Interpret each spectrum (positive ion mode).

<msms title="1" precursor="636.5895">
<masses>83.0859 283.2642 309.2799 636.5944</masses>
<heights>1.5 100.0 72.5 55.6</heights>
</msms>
Ion C40H78NO4+, likely [M]+ of C40H78NO4; structure open. Class: Fatty Acyls. This scan alone may not settle the call. Retention time: 23.2 min.
Chance of each structure for C40H78NO4 [M]+: 15% CCCCCCCCC=CCCCCCCCC(=O)OCC[N+](C)(C)CCOC(=O)CCCCCCCCCCCCCCC (in silico); 85% none of these
Assigned peaks: 283.2642 = C18H35O2+; 309.2799 = C20H37O2+; 636.5944 = C40H78NO4+ precursor

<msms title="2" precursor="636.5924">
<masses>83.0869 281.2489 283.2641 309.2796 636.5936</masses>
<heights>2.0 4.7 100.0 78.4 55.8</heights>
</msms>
Ion C40H78NO4+, likely [M]+ of C40H78NO4; structure open. Class: Fatty Acyls. Retention time: 22.9 min.
Chance of each structure for C40H78NO4 [M]+: 21% CCCCCCCCC=CCCCCCCCC(=O)OCC[N+](C)(C)CCOC(=O)CCCCCCCCCCCCCCC (in silico); 79% none of these
Assigned peaks: 281.2489 = C18H33O2+; 283.2641 = C18H35O2+; 309.2796 = C20H37O2+; 636.5936 = C40H78NO4+ precursor

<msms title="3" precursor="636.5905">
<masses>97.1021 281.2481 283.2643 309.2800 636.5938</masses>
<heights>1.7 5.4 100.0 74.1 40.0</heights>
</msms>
Ion C40H78NO4+, likely [M]+ of C40H78NO4; structure open. Class: Fatty Acyls. Retention time: 22.9 min.
Chance of each structure for C40H78NO4 [M]+: 21% CCCCCCCCC=CCCCCCCCC(=O)OCC[N+](C)(C)CCOC(=O)CCCCCCCCCCCCCCC (in silico); 79% none of these
Assigned peaks: 281.2481 = C18H33O2+; 283.2643 = C18H35O2+; 309.2800 = C20H37O2+; 636.5938 = C40H78NO4+ precursor

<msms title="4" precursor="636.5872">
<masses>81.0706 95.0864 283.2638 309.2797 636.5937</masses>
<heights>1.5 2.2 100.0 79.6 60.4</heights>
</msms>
Ion C40H78NO4+, likely [M]+ of C40H78NO4; structure open. Class: Fatty Acyls. Retention time: 23.1 min.
Chance of each structure for C40H78NO4 [M]+: 17% CCCCCCCCC=CCCCCCCCC(=O)OCC[N+](C)(C)CCOC(=O)CCCCCCCCCCCCCCC (in silico); 7% bis(2-hexadecanoyloxyethyl)-methyl-prop-2-enylazanium, C=CC[N+](C)(CCOC(=O)CCCCCCCCCCCCCCC)CCOC(=O)CCCCCCCCCCCCCCC; 76% none of these
Assigned peaks: 283.2638 = C18H35O2+; 309.2797 = C20H37O2+; 636.5937 = C40H78NO4+ precursor

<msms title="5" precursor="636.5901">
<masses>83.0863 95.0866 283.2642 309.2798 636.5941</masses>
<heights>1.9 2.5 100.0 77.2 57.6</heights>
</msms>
Ion C40H78NO4+, likely [M]+ of C40H78NO4; structure open. Class: Fatty Acyls. Retention time: 23.2 min.
Chance of each structure for C40H78NO4 [M]+: 17% CCCCCCCCC=CCCCCCCCC(=O)OCC[N+](C)(C)CCOC(=O)CCCCCCCCCCCCCCC (in silico); 7% bis(2-hexadecanoyloxyethyl)-methyl-prop-2-enylazanium, C=CC[N+](C)(CCOC(=O)CCCCCCCCCCCCCCC)CCOC(=O)CCCCCCCCCCCCCCC; 76% none of these
Assigned peaks: 283.2642 = C18H35O2+; 309.2798 = C20H37O2+; 636.5941 = C40H78NO4+ precursor

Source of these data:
MS platform: impact II
Study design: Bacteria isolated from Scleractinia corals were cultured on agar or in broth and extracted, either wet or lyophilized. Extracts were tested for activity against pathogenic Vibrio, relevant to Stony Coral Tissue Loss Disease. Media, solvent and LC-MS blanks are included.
Medium: seawater medium B
Run type: medium control
Project: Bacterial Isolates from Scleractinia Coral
